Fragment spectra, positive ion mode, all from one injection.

dict(Spectrum=1, PrecursorMz=436.3431, ions=[(51.0576,63),(57.0707,229,"C4H9+"),(71.0863,296,"C5H11+"),(80.9486,71),(82.9455,70),(89.0603,212),(96.9224,355),(96.9645,500),(106.9512,88),(109.0583,70),(123.1174,62,"C9H15+"),(127.1123,82,"C8H15O+"),(133.0865,80),(149.0237,999,"C8H5O3+"),(164.9209,318),(167.0343,300,"C8H7O4+"),(191.0706,126,"C11H11O3+"),(199.0365,65),(209.0811,236,"C11H13O4+"),(232.9085,295),(370.8478,66),(428.2786,67)])
Tentatively Diisononyl phthalate, CC(C)CCCCCCOC(=O)c1ccccc1C(=O)OCCCCCCC(C)C or a related isomer (C26H42O4, [M+NH4]+). Confidence 0.65. RT 23.8 min. CE 27.5.
Chance of each structure for C26H42O4 [M+NH4]+: Diisononyl phthalate, CC(C)CCCCCCOC(=O)c1ccccc1C(=O)OCCCCCCC(C)C (26%); 3-O-pentadecyl 1-O-propyl benzene-1,3-dicarboxylate, CCCCCCCCCCCCCCCOC(=O)c1cccc(C(=O)OCCC)c1 (3%); Dinonyl phthalate, CCCCCCCCCOC(=O)c1ccccc1C(=O)OCCCCCCCCC (3%); Octyl decyl phthalate, CCCCCCCCCCOC(=O)c1ccccc1C(=O)OCCCCCCCC (3%); not listed (65%)

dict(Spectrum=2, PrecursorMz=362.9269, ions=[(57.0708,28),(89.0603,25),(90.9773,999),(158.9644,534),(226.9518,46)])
Probably not a sample metabolite as such: salt cluster ion, C5H5O10Na6+. Confidence 0.94. RT 23.8 min. CE 27.5.

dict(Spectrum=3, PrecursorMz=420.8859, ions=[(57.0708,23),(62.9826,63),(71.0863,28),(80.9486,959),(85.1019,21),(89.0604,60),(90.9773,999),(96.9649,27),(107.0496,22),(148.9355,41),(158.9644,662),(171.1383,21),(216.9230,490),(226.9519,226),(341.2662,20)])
Reads as inorganic or metal-containing ion. Confidence 0.80. RT 23.8 min. CE 27.5.

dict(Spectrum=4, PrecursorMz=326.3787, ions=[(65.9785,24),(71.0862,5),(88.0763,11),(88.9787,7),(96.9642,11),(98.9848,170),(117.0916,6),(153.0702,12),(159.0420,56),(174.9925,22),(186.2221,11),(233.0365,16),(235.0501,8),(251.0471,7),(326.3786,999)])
Tentative composition C22H48N+. RT 23.8 min. CE 27.5.

dict(Spectrum=5, PrecursorMz=371.3164, PrecursorCharge="1+", ions=[(55.0550,37),(57.0708,244,"C4H9+"),(71.0863,324,"C5H11+"),(73.0475,46),(82.9455,45),(89.0603,77),(90.9772,39),(91.0580,187),(96.9643,148),(101.0603,492,"C5H9O2+"),(111.0445,335,"C6H7O2+"),(129.0550,999,"C6H9O3+"),(133.1047,80),(147.0654,831,"C6H11O4+"),(171.1019,263,"C9H15O3+"),(189.1127,79,"C9H17O4+"),(231.1592,90,"C12H23O4+"),(268.2639,470),(285.0101,138),(329.0844,110),(345.0680,65),(355.0696,38)])
Tentatively Di(2-ethylhexyl) adipate, CCCCC(CC)COC(=O)CCCCC(=O)OCC(CC)CCCC (C22H42O4, [M+H]+). Class: Fatty Acyls. Confidence 0.68. RT 23.9 min. CE 27.5.
Chance of each structure for C22H42O4 [M+H]+: Di(2-ethylhexyl) adipate, CCCCC(CC)COC(=O)CCCCC(=O)OCC(CC)CCCC (68%); Dioctyl adipate, CCCCCCCCOC(=O)CCCCC(=O)OCCCCCCCC (8%); not listed (24%)

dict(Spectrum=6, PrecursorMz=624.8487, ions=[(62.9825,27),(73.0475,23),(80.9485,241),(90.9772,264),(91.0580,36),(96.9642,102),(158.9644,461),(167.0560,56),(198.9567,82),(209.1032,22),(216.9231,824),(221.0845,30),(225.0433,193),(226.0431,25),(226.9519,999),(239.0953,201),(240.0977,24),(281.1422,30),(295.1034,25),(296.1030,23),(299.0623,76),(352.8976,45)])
Reads as inorganic or metal-containing ion. Confidence 0.80. RT 23.9 min. CE 27.5.

dict(Spectrum=7, PrecursorMz=482.4063, ions=[(57.0707,50,"C4H9+"),(71.0863,52,"C5H11+"),(82.9456,43),(85.1018,35),(87.0448,58,"C4H7O2+"),(87.0812,47,"C5H11O+"),(89.0604,999),(90.9771,49),(96.9620,48),(96.9654,72),(107.0707,76,"C4H11O3+"),(111.0101,26),(133.0862,898),(135.0033,44),(149.1176,157,"C7H17O3+"),(158.9642,44),(177.1123,167),(195.1227,48,"C8H19O5+"),(218.9204,47),(239.1492,36),(283.1755,196,"C12H27O7+"),(357.1484,28)])
Likely formula C25H52O7 ([M+NH4]+, ion C25H56NO7+). Class: Organooxygen compounds. Confidence 0.88. RT 23.9 min. CE 27.5.
Chance of each structure for C25H52O7 [M+NH4]+: CCCCCCCCCCCCCOCCOCCOCCOCCOCCOCCO (24%); CCCCCCCCCCCC(C)OCCOCCOCCOCCOCCOCCO (in silico) (8%); not listed (68%)

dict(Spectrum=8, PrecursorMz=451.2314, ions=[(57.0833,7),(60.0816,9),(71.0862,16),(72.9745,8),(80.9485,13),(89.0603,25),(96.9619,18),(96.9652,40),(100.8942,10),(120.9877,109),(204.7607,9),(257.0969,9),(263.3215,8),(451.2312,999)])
Ion formula C22H36NaO8+; adduct and structure open. Another ion of the same compound would help confirm this. RT 23.9 min. CE 27.5.

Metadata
Organism or sample type: Homo sapiens
Acquired on: Thermo Q Exactive Orbitrap
Preparation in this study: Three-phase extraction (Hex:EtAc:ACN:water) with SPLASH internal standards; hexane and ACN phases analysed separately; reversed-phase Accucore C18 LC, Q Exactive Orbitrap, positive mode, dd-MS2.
Extract: acetonitrile phase (polar lipids)
Clinical group: healthy
Material: adipose tissue
Sample: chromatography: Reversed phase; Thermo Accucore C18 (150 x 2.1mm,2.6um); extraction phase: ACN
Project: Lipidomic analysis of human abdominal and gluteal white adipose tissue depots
